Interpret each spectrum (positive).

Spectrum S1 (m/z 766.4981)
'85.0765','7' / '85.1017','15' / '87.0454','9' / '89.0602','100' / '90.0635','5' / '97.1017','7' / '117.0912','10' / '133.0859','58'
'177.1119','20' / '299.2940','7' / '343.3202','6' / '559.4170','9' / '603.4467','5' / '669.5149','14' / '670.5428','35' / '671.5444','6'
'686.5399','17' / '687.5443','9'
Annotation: Mass differences fit SO3 to 686.5399. By mass alone: 117.0912 C6H13O2+, 97.1017 C7H13+, 89.0602 C4H9O2+, 85.1017 C6H13+, 85.0765 C4H9N2+. Often a marker: 89.0602 (polyethylene glycol unit); isomers are possible. No formula scored well. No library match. Elutes at 6.3 min.

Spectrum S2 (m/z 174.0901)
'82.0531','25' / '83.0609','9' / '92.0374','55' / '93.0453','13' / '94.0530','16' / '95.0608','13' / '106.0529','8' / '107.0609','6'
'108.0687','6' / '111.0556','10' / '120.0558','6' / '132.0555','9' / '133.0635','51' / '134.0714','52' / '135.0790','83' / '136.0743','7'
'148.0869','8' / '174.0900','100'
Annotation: By mass alone: 134.0714 C7H8N3+, 132.0555 C7H6N3+, 120.0558 C6H6N3+, 107.0609 C6H7N2+. No formula scored well. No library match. Elutes at 6.3 min.

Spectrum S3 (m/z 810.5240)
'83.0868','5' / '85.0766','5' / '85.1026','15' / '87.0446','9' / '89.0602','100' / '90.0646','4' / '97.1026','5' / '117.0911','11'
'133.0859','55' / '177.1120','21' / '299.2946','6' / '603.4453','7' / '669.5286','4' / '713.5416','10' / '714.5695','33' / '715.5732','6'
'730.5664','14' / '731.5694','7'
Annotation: Mass differences fit SO3 to 730.5664. By mass alone: 117.0911 C6H13O2+, 89.0602 C4H9O2+, 87.0446 C4H7O2+, 85.0766 C4H9N2+. Often a marker: 89.0602 (polyethylene glycol unit); isomers are possible. No formula scored well. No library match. Elutes at 6.3 min.

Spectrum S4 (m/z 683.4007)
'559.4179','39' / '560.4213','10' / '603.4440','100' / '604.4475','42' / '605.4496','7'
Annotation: Mass differences fit SO3 to 603.4440. Main product ions: 603.4440 C31H64NaO9+, 559.4179 C29H60NaO8+. Ion C31H64NaO12S+, likely [M+Na]+ of C31H64O12S; structure open. (p = 0.81). Elutes at 6.3 min.
Chance of each structure for C31H64O12S [M+Na]+: CCCCCCCCCCCCCCCOCCOCCOCCOCCOCCOCCOCCOCCOS(=O)(=O)O (in silico) (0.21) | something else (0.79)

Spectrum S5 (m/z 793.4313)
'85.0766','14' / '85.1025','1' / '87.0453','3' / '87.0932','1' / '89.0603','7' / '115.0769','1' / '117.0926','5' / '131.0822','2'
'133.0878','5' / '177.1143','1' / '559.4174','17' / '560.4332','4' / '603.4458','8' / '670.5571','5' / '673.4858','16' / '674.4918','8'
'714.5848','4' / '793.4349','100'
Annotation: By mass alone: 89.0603 C4H9O2+, 85.0766 C4H9N2+. Often a marker: 89.0603 (polyethylene glycol unit); isomers are possible. No formula scored well. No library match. Elutes at 6.3 min.

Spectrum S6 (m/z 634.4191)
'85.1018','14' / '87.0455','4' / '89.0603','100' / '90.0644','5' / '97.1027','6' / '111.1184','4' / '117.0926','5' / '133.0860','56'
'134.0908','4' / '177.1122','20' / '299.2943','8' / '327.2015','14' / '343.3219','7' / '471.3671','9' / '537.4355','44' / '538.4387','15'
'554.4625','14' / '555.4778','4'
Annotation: Mass differences fit SO3 to 554.4625. Ion C29H64NO11S+, likely [M+NH4]+ of C29H60O11S; structure open. (p = 0.87). Elutes at 6.3 min.
Chance of each structure for C29H60O11S [M+NH4]+: CCCCCCCCCCCCCCCOCCOCCOCCOCCOCCOCCOCCOS(=O)(=O)O (in silico) (0.15) | something else (0.85)

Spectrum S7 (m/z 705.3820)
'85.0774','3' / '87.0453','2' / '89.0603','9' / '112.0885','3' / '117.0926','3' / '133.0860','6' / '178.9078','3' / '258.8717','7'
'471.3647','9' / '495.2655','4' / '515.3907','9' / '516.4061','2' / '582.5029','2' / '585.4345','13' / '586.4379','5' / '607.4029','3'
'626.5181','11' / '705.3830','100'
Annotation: By mass alone: 133.0860 C6H13O3+, 89.0603 C4H9O2+. Often a marker: 133.0860 (polyethylene glycol unit), 89.0603 (polyethylene glycol unit); isomers are possible. No formula scored well. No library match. Elutes at 6.3 min.

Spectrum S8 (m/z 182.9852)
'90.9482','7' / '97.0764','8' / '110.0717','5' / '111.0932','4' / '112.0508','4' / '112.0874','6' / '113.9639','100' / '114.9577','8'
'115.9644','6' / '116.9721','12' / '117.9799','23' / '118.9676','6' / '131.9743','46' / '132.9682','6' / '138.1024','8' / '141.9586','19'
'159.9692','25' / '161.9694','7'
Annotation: Likely inorganic or metal-containing ion. (p = 0.80). Elutes at 6.3 min.

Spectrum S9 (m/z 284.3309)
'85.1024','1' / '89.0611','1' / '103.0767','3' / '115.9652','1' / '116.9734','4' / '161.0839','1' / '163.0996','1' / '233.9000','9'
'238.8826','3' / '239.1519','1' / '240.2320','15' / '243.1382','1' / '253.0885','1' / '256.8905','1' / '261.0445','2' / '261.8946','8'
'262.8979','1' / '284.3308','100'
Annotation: Composition C19H42N+; not identified further. This scan alone may not settle the call. Elutes at 6.4 min.

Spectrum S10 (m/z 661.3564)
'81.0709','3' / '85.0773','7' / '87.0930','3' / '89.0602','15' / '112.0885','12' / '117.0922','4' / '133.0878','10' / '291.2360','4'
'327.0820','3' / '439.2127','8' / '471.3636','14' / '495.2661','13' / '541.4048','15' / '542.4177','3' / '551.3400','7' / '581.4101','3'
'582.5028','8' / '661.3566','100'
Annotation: By mass alone: 89.0602 C4H9O2+. Often a marker: 89.0602 (polyethylene glycol unit); isomers are possible. No formula scored well. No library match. Elutes at 6.4 min.

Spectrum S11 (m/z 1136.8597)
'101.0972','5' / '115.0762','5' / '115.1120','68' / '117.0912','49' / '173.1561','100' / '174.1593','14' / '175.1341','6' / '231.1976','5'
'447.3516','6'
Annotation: By mass alone: 117.0912 C6H13O2+, 115.1120 C7H15O+. No formula scored well. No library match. Elutes at 6.4 min.

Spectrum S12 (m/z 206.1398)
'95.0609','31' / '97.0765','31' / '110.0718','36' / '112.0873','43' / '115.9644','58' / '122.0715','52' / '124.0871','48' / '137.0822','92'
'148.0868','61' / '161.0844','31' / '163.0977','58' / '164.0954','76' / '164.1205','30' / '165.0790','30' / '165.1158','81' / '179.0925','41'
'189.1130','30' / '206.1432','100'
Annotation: Mass differences fit NH3 to 189.1130. By mass alone: 148.0868 C8H10N3+, 124.0871 C6H10N3+, 97.0765 C5H9N2+, 95.0609 C5H7N2+. No formula scored well. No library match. Elutes at 6.4 min.

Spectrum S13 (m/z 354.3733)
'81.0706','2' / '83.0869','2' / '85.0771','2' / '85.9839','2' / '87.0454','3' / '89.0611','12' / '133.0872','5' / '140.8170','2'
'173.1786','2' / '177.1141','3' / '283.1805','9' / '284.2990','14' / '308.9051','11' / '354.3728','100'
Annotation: Composition C23H48NO+; not identified further. Elutes at 6.4 min.

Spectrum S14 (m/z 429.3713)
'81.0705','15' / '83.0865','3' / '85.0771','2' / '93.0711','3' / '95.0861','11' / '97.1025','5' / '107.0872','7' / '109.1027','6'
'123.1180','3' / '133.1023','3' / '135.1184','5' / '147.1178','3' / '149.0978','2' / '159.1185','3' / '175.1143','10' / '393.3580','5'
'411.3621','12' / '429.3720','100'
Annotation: Mass differences fit H2O to 411.3621. Tentative composition C29H49O2+. This scan alone may not settle the call. Elutes at 6.4 min.

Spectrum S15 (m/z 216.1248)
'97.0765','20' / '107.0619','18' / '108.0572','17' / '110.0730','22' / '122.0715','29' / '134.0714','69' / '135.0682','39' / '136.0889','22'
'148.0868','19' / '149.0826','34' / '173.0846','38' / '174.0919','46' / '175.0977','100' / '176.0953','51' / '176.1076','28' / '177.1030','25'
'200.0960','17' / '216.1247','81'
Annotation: Tentative composition C11H14N5+. The call may need more than this one scan. Much of the strong signal is not assigned to this ion. Elutes at 6.4 min.

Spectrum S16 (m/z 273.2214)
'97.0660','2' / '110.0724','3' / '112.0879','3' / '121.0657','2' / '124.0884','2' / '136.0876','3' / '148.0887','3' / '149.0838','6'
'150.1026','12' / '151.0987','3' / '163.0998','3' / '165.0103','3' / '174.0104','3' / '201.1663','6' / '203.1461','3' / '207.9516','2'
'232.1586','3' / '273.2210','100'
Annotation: Tentative composition C19H29O+. This scan alone may not settle the call. Elutes at 6.4 min.

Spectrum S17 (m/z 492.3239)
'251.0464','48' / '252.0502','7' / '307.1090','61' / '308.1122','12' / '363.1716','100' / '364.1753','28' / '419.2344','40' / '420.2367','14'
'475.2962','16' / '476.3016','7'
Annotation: Mass differences fit NH3 to 475.2962. Fragments: 419.2344 C24H36O4P+, 363.1716 C20H28O4P+, 307.1090 C16H20O4P+, 251.0464 C12H12O4P+. Tentatively bis(2,4-ditert-butylphenyl) hydrogen phosphate, CC(C)(C)c1ccc(OP(=O)(O)Oc2ccc(C(C)(C)C)cc2C(C)(C)C)c(C(C)(C)C)c1 (C28H43O4P, [M+NH4]+). Likely class: Organic phosphoric acids and derivatives. (p = 0.63). Elutes at 6.4 min.
Chance of each structure for C28H43O4P [M+NH4]+: bis(2,4-ditert-butylphenyl) hydrogen phosphate, CC(C)(C)c1ccc(OP(=O)(O)Oc2ccc(C(C)(C)C)cc2C(C)(C)C)c(C(C)(C)C)c1 (0.63) | bis(2,6-ditert-butylphenyl) hydrogen phosphate, CC(C)(C)c1cccc(C(C)(C)C)c1OP(=O)(O)Oc1c(C(C)(C)C)cccc1C(C)(C)C (0.04) | bis(3,5-ditert-butylphenyl) hydrogen phosphate, CC(C)(C)c1cc(OP(=O)(O)Oc2cc(C(C)(C)C)cc(C(C)(C)C)c2)cc(C(C)(C)C)c1 (0.03) | something else (0.30)

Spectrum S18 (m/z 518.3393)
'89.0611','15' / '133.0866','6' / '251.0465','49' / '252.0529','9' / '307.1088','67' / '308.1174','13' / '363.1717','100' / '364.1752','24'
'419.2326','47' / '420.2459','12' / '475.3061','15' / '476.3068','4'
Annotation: Tentative composition C30H49NO4P+. (p = 0.70). Elutes at 6.5 min.
Chance of each structure for C30H45O4P [M+NH4]+: C=COP(=O)(Oc1ccc(C(C)(C)C)cc1C(C)(C)C)Oc1ccc(C(C)(C)C)cc1C(C)(C)C (in silico) (0.18) | something else (0.82)

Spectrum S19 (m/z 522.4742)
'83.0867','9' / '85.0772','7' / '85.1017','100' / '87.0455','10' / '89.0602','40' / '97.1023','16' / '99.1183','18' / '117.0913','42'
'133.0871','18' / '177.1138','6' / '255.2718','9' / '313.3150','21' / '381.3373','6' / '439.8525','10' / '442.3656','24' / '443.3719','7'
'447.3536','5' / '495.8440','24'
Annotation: By mass alone: 117.0913 C6H13O2+, 89.0602 C4H9O2+, 85.1017 C6H13+. Often a marker: 89.0602 (polyethylene glycol unit); isomers are possible. No formula scored well. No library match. Elutes at 6.5 min.

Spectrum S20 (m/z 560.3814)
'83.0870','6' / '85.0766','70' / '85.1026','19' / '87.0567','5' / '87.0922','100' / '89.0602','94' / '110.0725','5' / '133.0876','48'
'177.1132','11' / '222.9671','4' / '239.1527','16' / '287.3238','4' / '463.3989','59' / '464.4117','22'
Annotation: By mass alone: 89.0602 C4H9O2+, 87.0922 C4H11N2+, 85.0766 C4H9N2+. Often a marker: 89.0602 (polyethylene glycol unit); isomers are possible. No formula scored well. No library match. Elutes at 6.5 min.

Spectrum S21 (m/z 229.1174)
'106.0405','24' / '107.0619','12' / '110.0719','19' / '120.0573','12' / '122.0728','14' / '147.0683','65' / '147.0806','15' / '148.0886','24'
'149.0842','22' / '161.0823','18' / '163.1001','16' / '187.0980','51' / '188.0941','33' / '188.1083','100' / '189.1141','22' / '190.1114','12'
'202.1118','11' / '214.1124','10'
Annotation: By mass alone: 161.0823 C8H9N4+. No formula scored well. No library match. Elutes at 6.5 min.

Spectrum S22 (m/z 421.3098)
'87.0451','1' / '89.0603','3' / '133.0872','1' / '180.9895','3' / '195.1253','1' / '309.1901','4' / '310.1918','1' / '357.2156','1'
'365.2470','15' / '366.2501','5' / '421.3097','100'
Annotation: Mass differences fit C4H8 to 365.2470. By mass alone: 89.0603 C4H9O2+. Often a marker: 89.0603 (polyethylene glycol unit); isomers are possible. No formula scored well. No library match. Elutes at 6.6 min.

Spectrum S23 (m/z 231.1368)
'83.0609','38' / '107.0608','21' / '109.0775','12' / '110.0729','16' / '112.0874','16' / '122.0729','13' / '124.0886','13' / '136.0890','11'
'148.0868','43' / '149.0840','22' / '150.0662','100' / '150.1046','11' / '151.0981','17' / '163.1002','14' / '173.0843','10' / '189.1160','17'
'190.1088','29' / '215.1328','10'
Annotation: By mass alone: 148.0868 C8H10N3+, 83.0609 C4H7N2+. No formula scored well. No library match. Elutes at 6.6 min.

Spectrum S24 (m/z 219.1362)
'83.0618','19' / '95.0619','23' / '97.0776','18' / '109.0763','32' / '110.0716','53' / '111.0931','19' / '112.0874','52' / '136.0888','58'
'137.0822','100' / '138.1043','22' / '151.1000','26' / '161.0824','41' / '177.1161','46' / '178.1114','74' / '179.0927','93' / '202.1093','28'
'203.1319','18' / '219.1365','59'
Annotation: Mass differences fit NH3 to 202.1093. Tentative composition C10H15N6+. This scan alone may not settle the call. Elutes at 6.6 min.

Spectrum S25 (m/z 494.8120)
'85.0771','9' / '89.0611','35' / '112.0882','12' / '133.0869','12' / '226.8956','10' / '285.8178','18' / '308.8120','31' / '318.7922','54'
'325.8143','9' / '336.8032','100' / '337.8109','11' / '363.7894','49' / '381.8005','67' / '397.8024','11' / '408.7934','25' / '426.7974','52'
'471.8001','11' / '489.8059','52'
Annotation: Likely inorganic or metal-containing ion. (p = 0.80). Elutes at 6.7 min.

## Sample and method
Listed for the study as a whole: Homo sapiens, environmental samples
MS platform: Orbitrap (Q-Exactive)
Study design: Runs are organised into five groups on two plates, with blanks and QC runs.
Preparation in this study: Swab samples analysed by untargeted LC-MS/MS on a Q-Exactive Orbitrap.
Run details: material: swab
